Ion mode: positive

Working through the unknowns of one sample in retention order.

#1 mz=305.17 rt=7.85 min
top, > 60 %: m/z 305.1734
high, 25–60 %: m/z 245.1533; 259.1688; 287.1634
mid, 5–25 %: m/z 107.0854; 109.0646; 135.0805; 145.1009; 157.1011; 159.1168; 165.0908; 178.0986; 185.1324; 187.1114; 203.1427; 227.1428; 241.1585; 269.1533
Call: Small ions: 159.1168 C12H15+, 157.1011 C12H13+, 135.0805 C9H11O+, 109.0646 C7H9O+, 107.0854 C8H11+.

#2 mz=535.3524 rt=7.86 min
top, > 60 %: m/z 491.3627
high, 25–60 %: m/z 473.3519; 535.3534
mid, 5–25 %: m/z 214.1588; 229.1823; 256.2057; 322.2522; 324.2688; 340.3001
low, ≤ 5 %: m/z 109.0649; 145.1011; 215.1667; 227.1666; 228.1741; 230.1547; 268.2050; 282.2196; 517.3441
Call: Unknown.

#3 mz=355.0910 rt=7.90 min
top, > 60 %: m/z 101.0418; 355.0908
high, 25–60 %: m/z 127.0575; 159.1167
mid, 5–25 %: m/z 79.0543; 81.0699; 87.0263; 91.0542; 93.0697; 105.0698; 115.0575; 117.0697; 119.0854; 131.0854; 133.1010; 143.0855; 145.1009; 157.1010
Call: Small ions: 157.1010 C12H13+, 143.0855 C11H11+, 131.0854 C10H11+, 119.0854 C9H11+, 117.0697 C9H9+, 105.0698 C8H9+, 93.0697 C7H9+, 91.0542 C7H7+, 81.0699 C6H9+, 79.0543 C6H7+.

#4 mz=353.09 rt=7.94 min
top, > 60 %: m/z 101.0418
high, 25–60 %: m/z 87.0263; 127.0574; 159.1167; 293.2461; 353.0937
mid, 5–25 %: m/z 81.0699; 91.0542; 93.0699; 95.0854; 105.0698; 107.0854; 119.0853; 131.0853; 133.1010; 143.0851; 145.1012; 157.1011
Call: Small ions: 159.1167 C12H15+, 157.1011 C12H13+, 143.0851 C11H11+, 131.0853 C10H11+, 119.0853 C9H11+, 107.0854 C8H11+, 105.0698 C8H9+, 95.0854 C7H11+, 93.0699 C7H9+, 91.0542 C7H7+, 81.0699 C6H9+.

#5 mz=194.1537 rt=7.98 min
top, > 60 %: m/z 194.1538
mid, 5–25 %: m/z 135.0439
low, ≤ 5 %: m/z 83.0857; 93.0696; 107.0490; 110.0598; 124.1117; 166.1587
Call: Small ions: 166.1587 C11H20N+, 124.1117 C8H14N+, 110.0598 C6H8NO+, 107.0490 C7H7O+, 93.0696 C7H9+, 83.0857 C6H11+.

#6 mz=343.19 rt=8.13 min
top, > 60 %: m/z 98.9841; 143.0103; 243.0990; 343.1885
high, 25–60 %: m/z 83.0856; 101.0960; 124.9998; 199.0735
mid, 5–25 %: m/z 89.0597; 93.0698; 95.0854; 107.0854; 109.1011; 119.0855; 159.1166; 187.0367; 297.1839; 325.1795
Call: Small ions: 159.1166 C12H15+, 119.0855 C9H11+, 109.1011 C8H13+, 107.0854 C8H11+, 101.0960 C6H13O+, 95.0854 C7H11+, 93.0698 C7H9+, 89.0597 C4H9O2+, 83.0856 C6H11+.

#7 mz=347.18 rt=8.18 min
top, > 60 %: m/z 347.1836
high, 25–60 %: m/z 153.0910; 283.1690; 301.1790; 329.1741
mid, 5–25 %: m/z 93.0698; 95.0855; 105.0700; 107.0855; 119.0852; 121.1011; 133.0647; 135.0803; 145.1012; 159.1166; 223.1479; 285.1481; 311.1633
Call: Small ions: 159.1166 C12H15+, 153.0910 C9H13O2+, 135.0803 C9H11O+, 121.1011 C9H13+, 119.0852 C9H11+, 107.0855 C8H11+, 105.0700 C8H9+, 95.0855 C7H11+, 93.0698 C7H9+.

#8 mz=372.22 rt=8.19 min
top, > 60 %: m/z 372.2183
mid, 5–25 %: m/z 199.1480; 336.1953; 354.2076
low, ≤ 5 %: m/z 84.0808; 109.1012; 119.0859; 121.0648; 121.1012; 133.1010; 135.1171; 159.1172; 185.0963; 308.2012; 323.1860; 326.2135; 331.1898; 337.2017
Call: Small ions: 135.1171 C10H15+, 121.1012 C9H13+, 121.0648 C8H9O+, 119.0859 C9H11+, 109.1012 C8H13+, 84.0808 C5H10N+.

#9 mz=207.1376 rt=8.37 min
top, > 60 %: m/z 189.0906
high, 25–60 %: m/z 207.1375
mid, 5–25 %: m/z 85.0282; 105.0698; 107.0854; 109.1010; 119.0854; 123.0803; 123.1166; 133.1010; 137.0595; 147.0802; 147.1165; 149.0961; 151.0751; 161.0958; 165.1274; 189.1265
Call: Small ions: 165.1274 C11H17O+, 151.0751 C9H11O2+, 149.0961 C10H13O+, 147.1165 C11H15+, 137.0595 C8H9O2+, 123.1166 C9H15+, 123.0803 C8H11O+, 119.0854 C9H11+, 109.1010 C8H13+, 107.0854 C8H11+, 105.0698 C8H9+, 85.0282 C4H5O2+.

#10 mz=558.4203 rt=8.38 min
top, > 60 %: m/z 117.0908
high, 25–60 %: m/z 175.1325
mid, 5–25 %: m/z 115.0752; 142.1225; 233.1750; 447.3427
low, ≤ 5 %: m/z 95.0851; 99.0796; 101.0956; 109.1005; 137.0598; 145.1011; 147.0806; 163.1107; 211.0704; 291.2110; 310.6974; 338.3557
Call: Small ions: 142.1225 C8H16NO+, 117.0908 C6H13O2+, 115.0752 C6H11O2+.

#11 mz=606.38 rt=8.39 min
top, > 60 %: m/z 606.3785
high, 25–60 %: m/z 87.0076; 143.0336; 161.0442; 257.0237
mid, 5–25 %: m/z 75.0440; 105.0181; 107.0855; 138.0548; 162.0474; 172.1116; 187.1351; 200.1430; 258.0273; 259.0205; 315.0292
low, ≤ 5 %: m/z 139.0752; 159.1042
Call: Small ions: 172.1116 C12H14N+, 161.0442 C6H9O5+, 143.0336 C6H7O4+, 139.0752 C8H11O2+, 138.0548 C7H8NO2+, 107.0855 C8H11+, 105.0181 C3H5O4+, 87.0076 C3H3O3+, 75.0440 C3H7O2+.

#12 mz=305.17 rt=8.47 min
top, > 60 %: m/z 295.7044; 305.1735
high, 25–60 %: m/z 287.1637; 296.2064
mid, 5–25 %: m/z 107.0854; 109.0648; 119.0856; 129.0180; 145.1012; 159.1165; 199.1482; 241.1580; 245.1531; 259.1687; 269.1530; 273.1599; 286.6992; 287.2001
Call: Small ions: 129.0180 C5H5O4+, 119.0856 C9H11+, 109.0648 C7H9O+, 107.0854 C8H11+.

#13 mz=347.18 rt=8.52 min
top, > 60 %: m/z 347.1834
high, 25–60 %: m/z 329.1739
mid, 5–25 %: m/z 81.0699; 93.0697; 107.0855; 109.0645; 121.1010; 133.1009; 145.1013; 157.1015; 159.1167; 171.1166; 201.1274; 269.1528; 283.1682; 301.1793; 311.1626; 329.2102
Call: Small ions: 171.1166 C13H15+, 159.1167 C12H15+, 121.1010 C9H13+, 109.0645 C7H9O+, 107.0855 C8H11+, 93.0697 C7H9+, 81.0699 C6H9+.

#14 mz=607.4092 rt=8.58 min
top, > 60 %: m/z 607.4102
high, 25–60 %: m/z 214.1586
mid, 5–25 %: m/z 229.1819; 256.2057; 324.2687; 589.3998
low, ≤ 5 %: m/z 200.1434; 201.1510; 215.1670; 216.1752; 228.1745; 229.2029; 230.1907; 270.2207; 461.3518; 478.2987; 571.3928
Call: No annotation.

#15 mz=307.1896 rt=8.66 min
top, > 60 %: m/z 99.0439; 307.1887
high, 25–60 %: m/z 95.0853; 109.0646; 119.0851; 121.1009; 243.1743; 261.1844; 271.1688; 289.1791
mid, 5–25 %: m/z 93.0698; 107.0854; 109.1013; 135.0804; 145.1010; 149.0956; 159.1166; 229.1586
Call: Small ions: 159.1166 C12H15+, 149.0956 C10H13O+, 135.0804 C9H11O+, 121.1009 C9H13+, 119.0851 C9H11+, 109.1013 C8H13+, 109.0646 C7H9O+, 107.0854 C8H11+, 99.0439 C5H7O2+, 95.0853 C7H11+, 93.0698 C7H9+.

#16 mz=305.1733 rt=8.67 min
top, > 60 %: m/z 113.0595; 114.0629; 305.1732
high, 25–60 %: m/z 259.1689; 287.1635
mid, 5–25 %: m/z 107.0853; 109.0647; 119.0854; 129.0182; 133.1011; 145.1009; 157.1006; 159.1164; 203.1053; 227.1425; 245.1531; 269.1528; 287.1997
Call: Small ions: 159.1164 C12H15+, 157.1006 C12H13+, 129.0182 C5H5O4+, 119.0854 C9H11+, 113.0595 C6H9O2+, 109.0647 C7H9O+, 107.0853 C8H11+.

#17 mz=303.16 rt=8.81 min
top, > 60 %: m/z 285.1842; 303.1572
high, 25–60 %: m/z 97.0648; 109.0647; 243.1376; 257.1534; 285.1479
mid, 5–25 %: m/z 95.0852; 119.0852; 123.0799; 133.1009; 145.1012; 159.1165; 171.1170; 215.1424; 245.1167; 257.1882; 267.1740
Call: Small ions: 171.1170 C13H15+, 159.1165 C12H15+, 123.0799 C8H11O+, 119.0852 C9H11+, 109.0647 C7H9O+, 97.0648 C6H9O+, 95.0852 C7H11+.

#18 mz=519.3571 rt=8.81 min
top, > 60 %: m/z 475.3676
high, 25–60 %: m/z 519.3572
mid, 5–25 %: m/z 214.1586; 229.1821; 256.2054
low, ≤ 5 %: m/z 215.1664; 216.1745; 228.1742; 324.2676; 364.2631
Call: No annotation.

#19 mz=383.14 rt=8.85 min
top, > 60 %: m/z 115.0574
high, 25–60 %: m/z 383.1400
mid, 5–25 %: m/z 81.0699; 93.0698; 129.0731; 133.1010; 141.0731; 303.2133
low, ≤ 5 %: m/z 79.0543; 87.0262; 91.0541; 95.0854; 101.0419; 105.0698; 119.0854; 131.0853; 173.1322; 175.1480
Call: Small ions: 93.0698 C7H9+, 81.0699 C6H9+.

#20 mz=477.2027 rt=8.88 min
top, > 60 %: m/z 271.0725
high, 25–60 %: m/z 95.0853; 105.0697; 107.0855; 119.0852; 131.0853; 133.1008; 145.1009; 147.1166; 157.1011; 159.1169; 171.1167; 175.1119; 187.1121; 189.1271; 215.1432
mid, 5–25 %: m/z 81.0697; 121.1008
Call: Small ions: 171.1167 C13H15+, 159.1169 C12H15+, 157.1011 C12H13+, 147.1166 C11H15+, 131.0853 C10H11+, 121.1008 C9H13+, 119.0852 C9H11+, 107.0855 C8H11+, 105.0697 C8H9+, 95.0853 C7H11+, 81.0697 C6H9+.

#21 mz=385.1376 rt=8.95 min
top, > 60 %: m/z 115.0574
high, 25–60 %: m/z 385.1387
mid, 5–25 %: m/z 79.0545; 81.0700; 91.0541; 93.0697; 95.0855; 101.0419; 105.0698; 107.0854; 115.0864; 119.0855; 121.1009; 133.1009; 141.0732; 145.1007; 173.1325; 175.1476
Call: Small ions: 173.1325 C13H17+, 121.1009 C9H13+, 119.0855 C9H11+, 115.0864 C5H11N2O+, 107.0854 C8H11+, 105.0698 C8H9+, 95.0855 C7H11+, 93.0697 C7H9+, 91.0541 C7H7+, 81.0700 C6H9+, 79.0545 C6H7+.

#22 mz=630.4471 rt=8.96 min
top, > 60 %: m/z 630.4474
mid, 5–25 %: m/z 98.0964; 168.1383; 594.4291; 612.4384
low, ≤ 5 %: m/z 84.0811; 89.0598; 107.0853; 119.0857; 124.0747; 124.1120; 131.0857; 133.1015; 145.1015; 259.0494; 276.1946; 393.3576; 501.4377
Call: Small ions: 168.1383 C10H18NO+, 131.0857 C10H11+, 124.1120 C8H14N+, 119.0857 C9H11+, 107.0853 C8H11+, 98.0964 C6H12N+, 89.0598 C4H9O2+, 84.0811 C5H10N+.

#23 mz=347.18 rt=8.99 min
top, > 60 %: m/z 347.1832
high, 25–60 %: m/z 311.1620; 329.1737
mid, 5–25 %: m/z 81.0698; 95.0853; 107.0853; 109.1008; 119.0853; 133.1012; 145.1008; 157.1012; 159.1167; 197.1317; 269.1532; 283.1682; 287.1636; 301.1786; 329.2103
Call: Small ions: 159.1167 C12H15+, 157.1012 C12H13+, 119.0853 C9H11+, 109.1008 C8H13+, 107.0853 C8H11+, 95.0853 C7H11+, 81.0698 C6H9+.

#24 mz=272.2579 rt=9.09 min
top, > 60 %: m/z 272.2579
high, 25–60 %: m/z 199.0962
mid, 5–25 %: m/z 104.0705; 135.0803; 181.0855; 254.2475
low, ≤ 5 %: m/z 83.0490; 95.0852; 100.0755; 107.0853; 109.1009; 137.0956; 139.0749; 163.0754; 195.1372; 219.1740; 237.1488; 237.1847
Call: Small ions: 104.0705 C4H10NO2+, 100.0755 C5H10NO+.

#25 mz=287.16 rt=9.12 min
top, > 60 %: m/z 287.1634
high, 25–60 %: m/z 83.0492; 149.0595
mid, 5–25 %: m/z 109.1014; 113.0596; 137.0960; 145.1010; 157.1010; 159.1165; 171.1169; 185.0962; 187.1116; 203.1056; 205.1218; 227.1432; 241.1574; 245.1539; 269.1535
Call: Small ions: 159.1165 C12H15+, 137.0960 C9H13O+, 113.0596 C6H9O2+, 109.1014 C8H13+, 83.0492 C5H7O+.
